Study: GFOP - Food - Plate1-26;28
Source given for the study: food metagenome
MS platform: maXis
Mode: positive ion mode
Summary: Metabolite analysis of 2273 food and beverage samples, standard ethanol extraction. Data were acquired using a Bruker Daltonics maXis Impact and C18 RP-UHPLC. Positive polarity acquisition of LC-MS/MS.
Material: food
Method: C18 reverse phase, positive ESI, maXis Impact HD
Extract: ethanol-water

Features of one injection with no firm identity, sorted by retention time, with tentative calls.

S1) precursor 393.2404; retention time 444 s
strong (>30%): 98.985 [H4O4P+] 155.010 [C3H8O5P+]
medium (5-30%): 95.086 [C7H11+]
weak (<5%): 83.087 85.103 97.102 109.101 116.994 123.118 156.014 173.026 239.239
Call: Composition C19H38O6P+; not identified further. Class: Glycerophospholipids.

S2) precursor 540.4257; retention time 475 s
strong (>30%): 283.264 [C18H35O2+] 340.322 [C21H42NO2+]
medium (5-30%): 102.092 [C5H12NO+] 123.117 [C9H15+] 166.087 [C9H12NO2+] 184.072 284.267 341.324 366.339 540.426 [C31H58NO6+ (precursor)]
weak (<5%): 194.079 195.091 283.220 300.287 342.328 367.324
Call: Likely formula C31H57NO6 ([M+H]+, ion C31H58NO6+). Class: Fatty Acyls.
Chance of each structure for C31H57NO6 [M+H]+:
CCCCCCCCCCCCCCCC(=O)OCCN1C(C)(C)CC(OC(=O)CCC(=O)O)CC1(C)C (in silico) (0.23)
none of these (0.77)

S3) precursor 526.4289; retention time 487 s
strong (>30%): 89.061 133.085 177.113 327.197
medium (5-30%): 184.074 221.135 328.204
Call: Ion formula probably C27H60NO8+. A better scan would help confirm this.

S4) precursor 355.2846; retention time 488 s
strong (>30%): 81.071 95.087 109.102 [C8H13+] 121.102 [C9H13+] 123.118 [C9H15+] 133.102 [C10H13+] 147.116 [C11H15+] 161.132 [C12H17+] 245.226 [C18H29+] 263.236 [C18H31O+ (C3H8O3 lost)]
medium (5-30%): 67.055 [C5H7+] 79.056 91.055 [C7H7+] 93.070 [C7H9+] 97.102 [C7H13+] 105.071 107.085 [C8H11+] 119.085 [C9H11+] 135.117 [C10H15+] 137.134 149.133 [C11H17+] 151.147 [C11H19+] 163.148 [C12H19+] 165.165 175.147 189.161 264.238 337.274 [C21H37O3+ (H2O lost)]
Call: Likely formula C21H38O4 ([M+H]+, ion C21H39O4+).

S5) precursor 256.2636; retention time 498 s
strong (>30%): 256.264 [C16H34NO+ (precursor)]
medium (5-30%): 88.077 102.092 [C5H12NO+]
weak (<5%): 144.137 186.183
Call: [M+H]+ of C16H33NO; a weak lead is amylamine-C11:0, CCCCCCCCCCC(=O)NCCCCC or something close to it.
Chance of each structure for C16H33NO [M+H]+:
amylamine-C11:0, CCCCCCCCCCC(=O)NCCCCC (0.30)
6-methyl-N-octylheptanamide, CCCCCCCCNC(=O)CCCCC(C)C (0.13)
N-(9-methyldecyl)pentanamide, CCCCC(=O)NCCCCCCCCC(C)C (0.08)
N-dodecylbutanamide, CCCCCCCCCCCCNC(=O)CCC (0.05)
N-tetradecylacetamide, CCCCCCCCCCCCCCNC(C)=O (0.05)
none of these (0.39)

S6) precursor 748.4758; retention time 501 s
strong (>30%): 277.180 [C17H25O3+] 589.447 [C36H61O6+] 590.449 607.456 [C36H63O7+]
medium (5-30%): 137.059 [C8H9O2+] 231.172 249.185 [C16H25O2+] 278.181 295.189 313.273 [C19H37O3+] 320.225 351.217 [C20H31O5+] 591.447 608.461 730.467 [C38H69NO10P+ (H2O lost)] 748.468 [C38H71NO11P+ (precursor)]
weak (<5%): 184.071 193.122 250.188 314.277 607.406 609.464 731.468
Call: Ion formula probably C38H71NO11P+.

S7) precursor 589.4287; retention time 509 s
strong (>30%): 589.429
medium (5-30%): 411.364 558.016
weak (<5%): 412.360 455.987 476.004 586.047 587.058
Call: Ion formula probably C30H62NaO9+. This ion alone may not settle the call.

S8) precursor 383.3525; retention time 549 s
strong (>30%): 109.101 [C8H13+]
medium (5-30%): 110.106 203.051
weak (<5%): 81.072
Call: Likely formula C24H46O3 ([M+H]+, ion C24H47O3+).

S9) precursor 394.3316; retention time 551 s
strong (>30%): 124.039 [C6H6NO2+] 142.050 [C6H8NO3+] 394.331 [C24H44NO3+ (precursor)]
medium (5-30%): 125.043 376.322 [C24H42NO2+ (H2O lost)]
weak (<5%): 85.102 93.072 97.028 111.046 121.051 122.057 126.054 133.098 138.054 143.052 145.102 147.116 159.117 161.130 162.089 187.150 199.151 336.326 377.328 392.278
Call: Ion formula probably C24H44NO3+.

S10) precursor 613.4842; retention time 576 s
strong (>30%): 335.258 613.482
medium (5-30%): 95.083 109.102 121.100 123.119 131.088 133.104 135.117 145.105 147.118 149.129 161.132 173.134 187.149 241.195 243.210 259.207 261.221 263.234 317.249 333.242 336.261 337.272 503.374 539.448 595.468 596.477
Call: Likely formula C39H64O5 ([M+H]+, ion C39H65O5+).

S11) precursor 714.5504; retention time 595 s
strong (>30%): 262.253 [C18H32N+]
medium (5-30%): 245.226 [C18H29+] 250.253 [C17H32N+] 263.256 272.259 [C16H34NO2+] 280.263 [C18H34NO+] 504.478 [C33H62NO2+] 516.478 [C34H62NO2+] 517.480 518.492 [C34H64NO2+] 534.489 [C34H64NO3+] 535.492 696.543 [C40H74NO8+ (H2O lost)]
weak (<5%): 121.102 135.117 233.227 [C17H29+] 251.256 254.249 264.262 273.262 281.267 312.255 505.480 519.495 536.495 697.543
Call: A weak lead: HexCer 34:2;O3, C40H75NO9, [M+H]+.

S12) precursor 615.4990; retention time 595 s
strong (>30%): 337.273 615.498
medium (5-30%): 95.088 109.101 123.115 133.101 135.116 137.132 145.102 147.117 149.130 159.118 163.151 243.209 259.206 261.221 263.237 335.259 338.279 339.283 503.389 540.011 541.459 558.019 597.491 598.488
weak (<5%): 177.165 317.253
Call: Ion formula probably C39H67O5+.

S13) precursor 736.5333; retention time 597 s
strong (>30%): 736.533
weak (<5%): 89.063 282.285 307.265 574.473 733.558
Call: Ion formula probably C40H75NNaO9+.

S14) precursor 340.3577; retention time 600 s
strong (>30%): 340.357 [C22H46NO+ (precursor)]
medium (5-30%): 88.076 [C4H10NO+] 338.342
Call: Likely formula C22H45NO ([M+H]+, ion C22H46NO+).
Chance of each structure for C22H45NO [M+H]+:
4-octadecylmorpholine, CCCCCCCCCCCCCCCCCCN1CCOCC1 (0.15)
N-octadecylbutanamide, CCCCCCCCCCCCCCCCCCNC(=O)CCC (0.04)
none of these (0.81)

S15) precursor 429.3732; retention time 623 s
strong (>30%): 165.091 [C10H13O2+]
medium (5-30%): 137.096 [C9H13O+] 149.095 [C10H13O+] 163.111 [C11H15O+] 164.083 [C10H12O2+•] 166.094 177.091 [C11H13O2+] 191.107 [C12H15O2+] 205.122 [C13H17O2+] 219.138 [C14H19O2+] 429.373 [C29H49O2+ (precursor)]
weak (<5%): 121.065 135.082 136.087 139.076 151.076 167.071 173.133 175.112 [C12H15O+] 177.127 178.094 187.113 201.127 203.107 233.154 247.169 261.184 303.231
Call: Likely formula C29H48O2 ([M+H]+, ion C29H49O2+). Class: Prenol lipids.
Chance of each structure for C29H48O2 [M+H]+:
C=C(C)CCCC(C)CCCC(C)CCCC1(C)CCc2c(C)c(O)c(C)c(C)c2O1 (0.30)
C=C(C)C(CCC(C)CCCC(C)C)CCC1(C)CCc2c(C)c(O)c(C)c(C)c2O1 (0.03)
none of these (0.67)
